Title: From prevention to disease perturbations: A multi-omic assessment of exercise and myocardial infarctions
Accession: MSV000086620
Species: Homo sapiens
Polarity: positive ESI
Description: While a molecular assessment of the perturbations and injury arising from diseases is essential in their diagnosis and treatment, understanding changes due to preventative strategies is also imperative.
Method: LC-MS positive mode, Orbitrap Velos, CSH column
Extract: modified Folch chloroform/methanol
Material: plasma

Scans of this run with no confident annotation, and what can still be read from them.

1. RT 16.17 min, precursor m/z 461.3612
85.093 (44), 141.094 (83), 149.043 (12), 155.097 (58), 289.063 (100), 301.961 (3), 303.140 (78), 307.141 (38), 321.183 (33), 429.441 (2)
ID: Composition C29H49O4+; not identified further. A better scan would help confirm this. Some main peaks are unassigned, so the spectrum may be mixed.

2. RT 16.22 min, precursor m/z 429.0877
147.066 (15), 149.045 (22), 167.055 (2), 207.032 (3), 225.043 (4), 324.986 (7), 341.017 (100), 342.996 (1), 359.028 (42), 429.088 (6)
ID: Likely siloxane background ion.

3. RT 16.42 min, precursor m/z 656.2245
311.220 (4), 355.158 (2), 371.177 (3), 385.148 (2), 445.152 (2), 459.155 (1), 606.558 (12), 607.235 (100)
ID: Candidate ion formulas, none certain: C38H35NNaO8+, score 0.16.

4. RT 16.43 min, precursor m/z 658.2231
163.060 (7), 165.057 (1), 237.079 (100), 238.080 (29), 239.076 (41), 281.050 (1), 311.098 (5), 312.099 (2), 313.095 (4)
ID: Candidate ion formulas, none certain: C31H36N3O13+, score 0.09.

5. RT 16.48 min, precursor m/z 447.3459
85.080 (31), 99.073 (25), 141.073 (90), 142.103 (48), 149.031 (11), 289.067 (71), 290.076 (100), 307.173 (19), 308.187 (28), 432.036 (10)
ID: Tentative composition C28H47O4+. A better scan would help confirm this. Some main peaks are unassigned, so the spectrum may be mixed.

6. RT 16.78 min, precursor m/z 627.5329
91.054 (19, C7H7+), 95.085 (30, C7H11+), 105.070 (16, C8H9+), 109.101 (19, C8H13+), 119.085 (23, C9H11+), 133.101 (17, C10H13+), 203.180 (22, C15H23+), 341.305 (100, C21H41O3+), 395.315 (12, C24H43O4+), 627.534 (42, C41H71O4+ (precursor))
ID: Tentative composition C41H71O4+.

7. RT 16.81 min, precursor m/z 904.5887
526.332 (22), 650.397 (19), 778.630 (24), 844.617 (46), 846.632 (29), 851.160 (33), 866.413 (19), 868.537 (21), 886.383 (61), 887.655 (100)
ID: Tentative composition C47H87NO13P+. Some main peaks are unassigned, so the spectrum may be mixed.

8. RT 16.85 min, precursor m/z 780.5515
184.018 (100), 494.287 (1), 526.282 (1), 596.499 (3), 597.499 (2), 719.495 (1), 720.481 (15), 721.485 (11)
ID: Tentative composition C44H79NO8P+. A better scan would help confirm this. Some main peaks are unassigned, so the spectrum may be mixed.

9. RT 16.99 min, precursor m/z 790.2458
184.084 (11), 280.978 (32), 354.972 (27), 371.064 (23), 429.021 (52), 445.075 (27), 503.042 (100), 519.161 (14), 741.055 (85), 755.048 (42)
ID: Likely siloxane background ion. A better scan would help confirm this.

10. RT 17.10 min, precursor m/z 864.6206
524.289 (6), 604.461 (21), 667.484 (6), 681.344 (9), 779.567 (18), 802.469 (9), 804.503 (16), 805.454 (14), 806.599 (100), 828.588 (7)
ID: Tentative composition C46H90NO11S+. A better scan would help confirm this.

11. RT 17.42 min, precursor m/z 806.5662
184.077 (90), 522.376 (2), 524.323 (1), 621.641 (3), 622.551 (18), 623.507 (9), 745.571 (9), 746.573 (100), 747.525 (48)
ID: Tentative composition C46H81NO8P+.

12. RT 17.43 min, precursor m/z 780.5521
184.031 (100), 496.372 (2), 596.443 (5, C34H63NO5P+), 597.413 (3), 719.486 (3), 720.460 (35), 721.435 (20)
ID: Tentative composition C44H79NO8P+.

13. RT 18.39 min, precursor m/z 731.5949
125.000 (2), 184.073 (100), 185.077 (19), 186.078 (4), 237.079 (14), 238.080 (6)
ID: Tentatively the lipid SM 36:2;O2 (C41H81N2O6P, [M+H]+). The selected precursor is its M+2 isotope peak.

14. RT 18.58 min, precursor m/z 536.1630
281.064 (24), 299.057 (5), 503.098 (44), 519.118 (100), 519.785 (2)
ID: Likely siloxane background ion. A better scan would help confirm this.

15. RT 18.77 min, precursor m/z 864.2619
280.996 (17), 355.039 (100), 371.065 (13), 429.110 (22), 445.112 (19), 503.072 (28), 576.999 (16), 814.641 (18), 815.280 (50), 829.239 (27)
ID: Likely siloxane background ion. A better scan would help confirm this.

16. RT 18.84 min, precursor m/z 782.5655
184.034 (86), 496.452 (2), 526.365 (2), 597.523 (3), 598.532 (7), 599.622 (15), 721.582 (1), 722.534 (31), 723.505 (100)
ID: Tentative composition C44H81NO8P+. Some main peaks are unassigned, so the spectrum may be mixed.

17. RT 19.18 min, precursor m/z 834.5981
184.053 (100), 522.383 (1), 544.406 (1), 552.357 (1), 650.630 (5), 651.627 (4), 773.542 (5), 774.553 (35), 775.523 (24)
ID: Tentative composition C48H85NO8P+. A better scan would help confirm this.

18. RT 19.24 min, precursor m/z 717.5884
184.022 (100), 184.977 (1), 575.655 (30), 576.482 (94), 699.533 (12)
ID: Composition C40H82N2O6P+; not identified further. A better scan would help confirm this. Some main peaks are unassigned, so the spectrum may be mixed.

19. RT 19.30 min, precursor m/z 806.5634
146.982 (45, C2H5NaO4P+), 184.073 (4), 441.237 (1), 491.253 (3), 601.518 (28), 623.500 (100), 747.492 (46, C41H73NaO8P+), 806.566 (23, C44H82NNaO8P+ (precursor))
ID: Likely the lipid PC 36:3 (C44H82NO8P, [M+Na]+).

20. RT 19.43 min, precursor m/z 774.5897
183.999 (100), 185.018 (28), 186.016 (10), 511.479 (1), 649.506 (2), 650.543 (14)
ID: Tentative composition C43H83NO8P+. The selected precursor is its M+2 isotope peak.

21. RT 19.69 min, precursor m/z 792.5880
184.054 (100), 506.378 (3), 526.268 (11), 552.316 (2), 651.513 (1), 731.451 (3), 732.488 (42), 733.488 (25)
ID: Tentative composition C46H83NO7P+. A better scan would help confirm this.

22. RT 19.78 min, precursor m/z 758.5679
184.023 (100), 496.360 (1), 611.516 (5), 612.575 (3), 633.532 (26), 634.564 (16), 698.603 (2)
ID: Tentative composition C42H81NO8P+. A better scan would help confirm this.

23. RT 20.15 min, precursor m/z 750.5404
292.279 (2), 361.273 (26, C23H37O3+), 364.221 (11), 387.277 (5), 390.235 (100), 390.843 (3), 609.551 (3), 732.509 (16, C43H73O7P+•)
ID: Tentative composition C43H77NO7P+.

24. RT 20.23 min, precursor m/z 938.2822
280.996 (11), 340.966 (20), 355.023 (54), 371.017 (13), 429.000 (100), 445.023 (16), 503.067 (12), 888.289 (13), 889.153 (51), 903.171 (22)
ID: Likely siloxane background ion. A better scan would help confirm this.

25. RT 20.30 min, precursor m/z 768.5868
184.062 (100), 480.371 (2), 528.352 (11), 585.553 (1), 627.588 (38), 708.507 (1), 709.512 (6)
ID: Tentative composition C44H83NO7P+. A better scan would help confirm this.

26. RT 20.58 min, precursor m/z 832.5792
146.982 (41, C2H5NaO4P+), 184.073 (3), 203.179 (1), 341.305 (8, C21H41O3+), 469.268 (2), 489.237 (5, C25H39NaO6P+), 627.534 (15), 649.516 (100), 773.508 (14, C43H75NaO8P+), 832.582 (4, C46H84NNaO8P+ (precursor))
ID: Tentatively the lipid PC 38:4 (C46H84NO8P, [M+Na]+).

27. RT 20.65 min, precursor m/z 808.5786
96.918 (4), 146.982 (54, C2H5NaO4P+), 172.147 (5), 226.152 (5), 278.889 (7), 582.657 (7), 603.538 (28, C42H69NO+•), 625.515 (100), 749.509 (70, C41H75NaO8P+), 808.584 (30, C44H84NNaO8P+ (precursor))
ID: Tentative composition C44H84NNaO8P+.

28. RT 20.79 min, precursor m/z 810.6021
184.063 (41), 185.131 (1), 625.550 (3), 626.549 (19, C41H72NO3+), 627.549 (8), 630.695 (2), 749.685 (10), 750.552 (100, C44H79O7P+•), 751.519 (47), 792.638 (2)
ID: C46H85NO8P+; most likely C46H84NO8P as [M+H]+. No structure assigned. A better scan would help confirm this.

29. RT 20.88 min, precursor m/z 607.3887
383.140 (3), 439.203 (25, C26H32O4P+), 440.207 (1), 495.265 (100, C30H40O4P+), 496.267 (5), 551.328 (26, C34H48O4P+), 552.333 (2), 607.390 (2, C38H56O4P+ (precursor))
ID: C38H56O4P+; most likely C38H55O4P as [M+H]+. No structure assigned. Likely class: Organic phosphoric acids and derivatives.
Possible structures for C38H55O4P [M+H]+ (probability): CC(C)(C)c1ccc(OP(=O)(Oc2ccc(C(C)(C)C)cc2C(C)(C)C)Oc2ccc(C(C)(C)C)cc2C(C)(C)C)cc1 (in silico), p=16%; (2-tert-butylphenyl) bis(2,4-ditert-butylphenyl) phosphate, CC(C)(C)c1ccc(OP(=O)(Oc2ccccc2C(C)(C)C)Oc2ccc(C(C)(C)C)cc2C(C)(C)C)c(C(C)(C)C)c1, p=4%; other, p=80%

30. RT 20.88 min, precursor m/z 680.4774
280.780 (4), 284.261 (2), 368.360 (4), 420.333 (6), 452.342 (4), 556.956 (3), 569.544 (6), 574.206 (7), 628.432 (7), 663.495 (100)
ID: Tentative composition C42H67NO4P+. This ion alone may not settle the call. Some main peaks are unassigned, so the spectrum may be mixed.

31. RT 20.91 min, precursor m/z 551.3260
327.078 (4, C18H16O4P+), 328.081 (1), 383.141 (30, C22H24O4P+), 384.144 (9), 439.203 (85, C26H32O4P+), 440.207 (33), 495.266 (100, C30H40O4P+), 496.269 (49), 551.330 (3, C34H48O4P+ (precursor))
ID: C34H48O4P+; most likely C34H47O4P as [M+H]+. No structure assigned. A better scan would help confirm this.
Possible structures for C34H47O4P [M+H]+ (probability): bis(2,4-ditert-butylphenyl) phenyl phosphate, CC(C)(C)c1ccc(OP(=O)(Oc2ccccc2)Oc2ccc(C(C)(C)C)cc2C(C)(C)C)c(C(C)(C)C)c1, p=44%; other, p=56%

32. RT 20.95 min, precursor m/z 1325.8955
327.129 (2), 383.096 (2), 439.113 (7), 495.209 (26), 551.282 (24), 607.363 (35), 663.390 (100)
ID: Composition C84H127O8P2+; not identified further. This ion alone may not settle the call. Some main peaks are unassigned, so the spectrum may be mixed.

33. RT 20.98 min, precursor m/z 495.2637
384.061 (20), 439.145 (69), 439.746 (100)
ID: Composition C30H40O4P+; not identified further. A better scan would help confirm this. Some main peaks are unassigned, so the spectrum may be mixed.

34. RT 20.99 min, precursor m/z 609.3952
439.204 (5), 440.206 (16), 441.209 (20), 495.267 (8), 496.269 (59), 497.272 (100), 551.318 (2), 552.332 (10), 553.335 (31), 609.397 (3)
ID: Tentative composition C38H56O4P+. The selected precursor is its M+2 isotope peak.
